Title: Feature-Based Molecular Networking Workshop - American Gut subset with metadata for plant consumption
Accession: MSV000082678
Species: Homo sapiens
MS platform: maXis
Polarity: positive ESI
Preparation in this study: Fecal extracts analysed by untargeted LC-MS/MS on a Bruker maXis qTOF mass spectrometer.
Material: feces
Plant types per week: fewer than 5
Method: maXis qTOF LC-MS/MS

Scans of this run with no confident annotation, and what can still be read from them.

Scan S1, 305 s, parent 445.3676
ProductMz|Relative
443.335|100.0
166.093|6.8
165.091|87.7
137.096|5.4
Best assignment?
Likely formula C29H48O3 ([M+H]+, ion C29H49O3+).

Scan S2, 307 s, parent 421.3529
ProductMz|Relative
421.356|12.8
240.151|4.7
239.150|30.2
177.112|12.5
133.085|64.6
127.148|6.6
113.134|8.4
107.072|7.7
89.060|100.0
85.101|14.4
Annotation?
[M+H]+ of C23H48O6; a weak lead is 2-[2-[2-[2-(2-tridecoxyethoxy)ethoxy]ethoxy]ethoxy]ethanol, CCCCCCCCCCCCCOCCOCCOCCOCCOCCO or something close to it. Likely class: Organooxygen compounds.
Candidates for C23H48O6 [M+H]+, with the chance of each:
  2-[2-[2-[2-(2-tridecoxyethoxy)ethoxy]ethoxy]ethoxy]ethanol, CCCCCCCCCCCCCOCCOCCOCCOCCOCCO: 27%
  CC(C)CC(C)CC(C)CC(C)COCCOCCOCCOCCOCCO: 4%
  CC(C)CC(C)CCCC(C)CCOCCOCCOCCOCCOCCO: 3%
  something else: 66%
Peak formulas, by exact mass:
  85.101 C6H13+
  127.148 C9H19+
  421.356 C23H49O6+ (precursor)

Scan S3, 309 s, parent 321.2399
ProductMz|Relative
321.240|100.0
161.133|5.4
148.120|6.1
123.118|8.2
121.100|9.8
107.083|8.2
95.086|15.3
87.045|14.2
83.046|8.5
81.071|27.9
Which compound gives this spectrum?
Best ion formula, uncertain: C18H34NaO3+.

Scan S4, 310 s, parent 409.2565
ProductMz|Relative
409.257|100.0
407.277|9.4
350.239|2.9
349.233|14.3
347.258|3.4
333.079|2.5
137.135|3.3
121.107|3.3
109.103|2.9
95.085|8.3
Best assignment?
No annotation.

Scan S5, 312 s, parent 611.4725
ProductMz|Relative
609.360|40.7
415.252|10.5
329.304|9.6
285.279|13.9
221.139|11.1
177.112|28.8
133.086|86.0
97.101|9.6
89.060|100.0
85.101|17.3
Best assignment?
[M+H]+ of C32H66O10; a weak lead is CCCCCCCCCCCCCCOCCOCCOCCOCCOCCOCCOCCOCCOCCO or something close to it. Likely class: Organooxygen compounds.
Candidates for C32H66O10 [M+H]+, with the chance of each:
  CCCCCCCCCCCCCCOCCOCCOCCOCCOCCOCCOCCOCCOCCO: 23%
  something else: 77%
Peak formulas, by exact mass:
  85.101 C6H13+
  89.060 C4H9O2+
  97.101 C7H13+
  133.086 C6H13O3+
  177.112 C8H17O4+
  221.139 C10H21O5+
  285.279 C18H37O2+
  329.304 C20H41O3+
  415.252 C18H39O10+

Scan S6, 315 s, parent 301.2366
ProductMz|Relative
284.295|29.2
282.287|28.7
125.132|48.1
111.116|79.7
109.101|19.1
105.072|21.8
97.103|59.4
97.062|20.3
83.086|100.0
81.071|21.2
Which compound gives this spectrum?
Composition C17H33O4+; not identified further.

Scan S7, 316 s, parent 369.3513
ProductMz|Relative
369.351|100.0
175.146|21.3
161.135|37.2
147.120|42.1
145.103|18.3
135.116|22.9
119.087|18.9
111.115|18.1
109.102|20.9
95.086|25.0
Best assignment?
Composition C27H45+; not identified further.

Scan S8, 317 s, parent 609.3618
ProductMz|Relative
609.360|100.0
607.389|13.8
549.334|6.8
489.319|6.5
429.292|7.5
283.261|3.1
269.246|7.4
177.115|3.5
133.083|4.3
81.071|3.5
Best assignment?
No confident match or formula.
